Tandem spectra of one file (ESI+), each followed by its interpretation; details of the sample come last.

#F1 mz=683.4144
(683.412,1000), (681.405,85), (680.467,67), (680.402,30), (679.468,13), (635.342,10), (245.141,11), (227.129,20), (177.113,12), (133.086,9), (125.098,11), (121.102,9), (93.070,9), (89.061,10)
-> Ion formula probably C38H60NaO9+. RT 7.5 min.

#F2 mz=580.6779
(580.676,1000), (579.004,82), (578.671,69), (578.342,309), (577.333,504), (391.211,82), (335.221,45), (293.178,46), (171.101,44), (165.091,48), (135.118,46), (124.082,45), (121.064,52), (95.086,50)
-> By mass alone: 135.118 C10H15+, 95.086 C7H11+. No formula scored well. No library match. RT 7.4 min.

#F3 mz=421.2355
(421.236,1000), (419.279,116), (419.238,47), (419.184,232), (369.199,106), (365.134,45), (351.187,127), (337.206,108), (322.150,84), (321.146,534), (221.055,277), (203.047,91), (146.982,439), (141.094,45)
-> [M+Na]+ of C18H39O7P; best candidate, uncertain: Tri(butoxyethyl)phosphate, CCCCOCCOP(=O)(OCCOCCCC)OCCOCCCC. Likely class: Organic phosphoric acids and derivatives. RT 7.4 min.
Candidates for C18H39O7P [M+Na]+, with the chance of each: Tri(butoxyethyl)phosphate, CCCCOCCOP(=O)(OCCOCCCC)OCCOCCCC, p=62%; other, p=38%
Peaks: 146.982 = C2H5NaO4P+; 221.055 = C6H15NaO5P+; 321.146 = C12H27NaO6P+; 421.236 = precursor

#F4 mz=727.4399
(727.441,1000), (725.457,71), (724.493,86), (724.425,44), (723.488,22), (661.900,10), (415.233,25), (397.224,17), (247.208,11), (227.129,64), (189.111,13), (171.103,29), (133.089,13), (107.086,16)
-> By mass alone: 107.086 C8H11+. No formula scored well. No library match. RT 7.5 min.

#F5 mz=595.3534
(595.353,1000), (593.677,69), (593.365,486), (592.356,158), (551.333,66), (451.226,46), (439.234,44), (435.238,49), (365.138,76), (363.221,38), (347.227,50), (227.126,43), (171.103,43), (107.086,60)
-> By mass alone: 107.086 C8H11+. No formula scored well. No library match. RT 7.4 min.

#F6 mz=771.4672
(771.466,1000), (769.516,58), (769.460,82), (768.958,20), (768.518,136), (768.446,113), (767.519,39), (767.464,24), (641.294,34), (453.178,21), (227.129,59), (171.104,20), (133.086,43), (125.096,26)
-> No formula scored well. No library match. RT 7.5 min.

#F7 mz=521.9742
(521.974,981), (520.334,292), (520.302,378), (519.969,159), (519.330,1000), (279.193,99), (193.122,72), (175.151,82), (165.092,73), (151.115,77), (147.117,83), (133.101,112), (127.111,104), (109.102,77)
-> By mass alone: 133.101 C10H13+, 109.102 C8H13+. No formula scored well. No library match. RT 7.5 min.

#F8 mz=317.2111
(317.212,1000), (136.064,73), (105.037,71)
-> Composition C18H30NaO3+; not identified further. This ion alone may not settle the call. RT 7.4 min.

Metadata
Organism: Homo sapiens
Mass spectrometer: maXis
Preparation in this study: C18 reversed-phase UPLC coupled to a Bruker Daltonics maXis Impact QTOF mass spectrometer for untargeted metabolomics.
Sample: method: C18 RP-UPLC, Bruker maXis Impact
Title: ONR Fecal match - ONR Plasma match
